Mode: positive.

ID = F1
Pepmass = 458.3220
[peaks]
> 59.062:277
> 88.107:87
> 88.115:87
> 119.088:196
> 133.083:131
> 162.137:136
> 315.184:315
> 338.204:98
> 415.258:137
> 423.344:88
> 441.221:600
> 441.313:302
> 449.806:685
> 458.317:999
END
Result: No annotation. Retention time: 1.3 min.

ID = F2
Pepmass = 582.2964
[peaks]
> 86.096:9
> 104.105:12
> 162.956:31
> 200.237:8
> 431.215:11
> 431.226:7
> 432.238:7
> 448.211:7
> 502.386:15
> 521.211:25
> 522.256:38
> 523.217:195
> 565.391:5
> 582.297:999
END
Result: Probably LPC 20:4, C28H50NO7P, as [M+K]+. This ion alone may not settle the call. Confidence 0.76. Retention time: 1.4 min.

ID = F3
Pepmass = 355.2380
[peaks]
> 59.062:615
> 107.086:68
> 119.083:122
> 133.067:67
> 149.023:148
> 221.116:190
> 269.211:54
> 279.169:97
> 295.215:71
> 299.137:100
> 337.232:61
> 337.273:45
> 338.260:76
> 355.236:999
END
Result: Mass differences fit C2H4O2 to 295.215. Ion formula C22H31N2O2+; adduct and structure open. This ion alone may not settle the call. Retention time: 1.3 min.

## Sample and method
Study design: Aedes albopictus were reared under short-day (diapause-inducing) or long-day (diapause-averting) photoperiod. Eggs were snap-frozen 11 days after oviposition. The study compares metabolomic and lipidomic profiles of diapausing and non-diapausing eggs.
This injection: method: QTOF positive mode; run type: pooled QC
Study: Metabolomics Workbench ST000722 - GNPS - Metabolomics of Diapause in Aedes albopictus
Tags: Metabolomics Workbench, ST000722, MS analysis
